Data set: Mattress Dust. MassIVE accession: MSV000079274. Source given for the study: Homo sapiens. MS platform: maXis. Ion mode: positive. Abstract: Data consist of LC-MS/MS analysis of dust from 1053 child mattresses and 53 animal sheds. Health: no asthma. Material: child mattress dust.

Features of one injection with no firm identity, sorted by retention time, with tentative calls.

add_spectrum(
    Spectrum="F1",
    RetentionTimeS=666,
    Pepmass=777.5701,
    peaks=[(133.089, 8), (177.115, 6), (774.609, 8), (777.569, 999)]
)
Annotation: The ion is C40H82NaO12+. This ion alone may not settle the call.

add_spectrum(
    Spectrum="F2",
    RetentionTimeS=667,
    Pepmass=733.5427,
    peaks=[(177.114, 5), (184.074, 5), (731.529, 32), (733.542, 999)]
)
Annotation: Ion formula probably C38H78NaO11+. A better scan would help confirm this.

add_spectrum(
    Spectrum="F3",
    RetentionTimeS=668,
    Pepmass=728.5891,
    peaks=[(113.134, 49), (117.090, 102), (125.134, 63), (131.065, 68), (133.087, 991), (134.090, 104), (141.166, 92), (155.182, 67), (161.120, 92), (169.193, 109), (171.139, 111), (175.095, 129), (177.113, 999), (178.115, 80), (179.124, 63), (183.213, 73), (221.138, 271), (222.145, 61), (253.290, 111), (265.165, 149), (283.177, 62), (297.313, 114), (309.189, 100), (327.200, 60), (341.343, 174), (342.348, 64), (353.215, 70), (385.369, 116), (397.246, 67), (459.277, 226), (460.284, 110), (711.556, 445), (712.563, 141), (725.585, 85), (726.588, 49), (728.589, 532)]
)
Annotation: [M+NH4]+ of C38H78O11; a weak lead is CCCCCCCCCCCCCCCCCCOCCOCCOCCOCCOCCOCCOCCOCCOCCOCCO or something close to it. Class: Organooxygen compounds. Confidence 0.52.
Possible structures for C38H78O11 [M+NH4]+ (probability): CCCCCCCCCCCCCCCCCCOCCOCCOCCOCCOCCOCCOCCOCCOCCOCCO: 0.38; not listed: 0.62
Peak formulas, by exact mass: 113.134 C8H17+; 117.090 C6H13O2+; 125.134 C9H17+; 169.193 C12H25+; 171.139 C10H19O2+; 175.095 C8H15O4+; 183.213 C13H27+; 253.290 C18H37+; 265.165 C12H25O6+; 283.177 C12H27O7+; 297.313 C20H41O+; 309.189 C14H29O7+; 327.200 C14H31O8+; 341.343 C22H45O2+; 385.369 C24H49O3+; 459.277 C20H43O11+; 711.556 C38H79O11+ (loss of NH3); 712.563 C37H78NO11+ (loss of CH4); 728.589 C38H82NO11+ precursor

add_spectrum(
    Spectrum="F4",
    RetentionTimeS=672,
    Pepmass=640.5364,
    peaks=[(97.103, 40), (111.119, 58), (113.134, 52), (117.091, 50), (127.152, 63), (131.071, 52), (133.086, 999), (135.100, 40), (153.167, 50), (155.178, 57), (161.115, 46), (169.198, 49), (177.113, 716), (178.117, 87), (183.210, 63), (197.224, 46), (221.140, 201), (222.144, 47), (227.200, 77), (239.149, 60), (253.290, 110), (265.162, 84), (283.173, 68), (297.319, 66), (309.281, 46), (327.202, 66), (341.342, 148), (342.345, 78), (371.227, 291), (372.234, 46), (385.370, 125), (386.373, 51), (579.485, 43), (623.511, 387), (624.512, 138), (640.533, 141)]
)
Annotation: [M+NH4]+ of C34H70O9; a weak lead is CCCCCCCCCCCCCCCCCCOCCOCCOCCOCCOCCOCCOCCOCCO or something close to it. Confidence 0.52.
Possible structures for C34H70O9 [M+NH4]+ (probability): CCCCCCCCCCCCCCCCCCOCCOCCOCCOCCOCCOCCOCCOCCO: 0.52; not listed: 0.48
Peak formulas, by exact mass: 113.134 C8H17+; 117.091 C6H13O2+; 131.071 C6H11O3+; 135.100 C6H15O3+; 155.178 C11H23+; 183.210 C13H27+; 197.224 C14H29+; 227.200 C14H27O2+; 239.149 C10H23O6+; 253.290 C18H37+; 265.162 C12H25O6+; 283.173 C12H27O7+; 309.281 C20H37O2+; 327.202 C14H31O8+; 341.342 C22H45O2+; 371.227 C16H35O9+; 579.485 C32H67O8+ (loss of C2H7NO); 623.511 C34H71O9+ (loss of NH3); 640.533 C34H74NO9+ precursor

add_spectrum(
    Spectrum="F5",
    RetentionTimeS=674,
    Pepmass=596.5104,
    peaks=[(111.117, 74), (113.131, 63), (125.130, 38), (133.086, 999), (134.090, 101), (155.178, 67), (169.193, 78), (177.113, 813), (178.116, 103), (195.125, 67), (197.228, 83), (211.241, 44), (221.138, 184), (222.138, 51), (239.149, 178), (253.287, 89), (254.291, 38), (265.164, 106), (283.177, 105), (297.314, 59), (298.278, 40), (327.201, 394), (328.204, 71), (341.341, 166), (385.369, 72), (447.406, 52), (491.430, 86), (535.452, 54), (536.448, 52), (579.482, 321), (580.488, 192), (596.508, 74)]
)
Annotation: [M+NH4]+ of C32H66O8; a weak lead is CCCCCCCCCCCCCCCCCCOCCOCCOCCOCCOCCOCCOCCO or something close to it. Confidence 0.52.
Possible structures for C32H66O8 [M+NH4]+ (probability): CCCCCCCCCCCCCCCCCCOCCOCCOCCOCCOCCOCCOCCO: 0.52; not listed: 0.48
Peak formulas, by exact mass: 111.117 C8H15+; 113.131 C8H17+; 155.178 C11H23+; 197.228 C14H29+; 211.241 C15H31+; 239.149 C10H23O6+; 253.287 C18H37+; 265.164 C12H25O6+; 297.314 C20H41O+; 327.201 C14H31O8+; 447.406 C26H55O5+; 491.430 C28H59O6+; 535.452 C30H63O7+ (loss of C2H7NO); 536.448 C29H62NO7+ (loss of C3H8O); 579.482 C32H67O8+ (loss of NH3); 596.508 C32H70NO8+ precursor

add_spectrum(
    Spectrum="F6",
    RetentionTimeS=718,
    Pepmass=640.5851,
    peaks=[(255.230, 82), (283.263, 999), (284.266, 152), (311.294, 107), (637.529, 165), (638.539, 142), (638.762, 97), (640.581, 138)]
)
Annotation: Ion formula probably C39H78NO5+.
Peak formulas, by exact mass: 255.230 C16H31O2+; 283.263 C18H35O2+; 311.294 C20H39O2+; 640.581 C39H78NO5+ precursor

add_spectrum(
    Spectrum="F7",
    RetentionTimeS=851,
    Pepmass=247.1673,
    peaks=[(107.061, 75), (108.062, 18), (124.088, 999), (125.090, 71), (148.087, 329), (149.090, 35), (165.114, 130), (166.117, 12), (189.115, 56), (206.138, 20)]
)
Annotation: Ion formula probably C12H19N6+. Confidence 0.74.
Peak formulas, by exact mass: 107.061 C6H7N2+; 124.088 C6H10N3+; 148.087 C8H10N3+ (loss of C4H9N3); 165.114 C8H13N4+ (loss of C4H6N2); 189.115 C10H13N4+ (loss of C2H6N2)
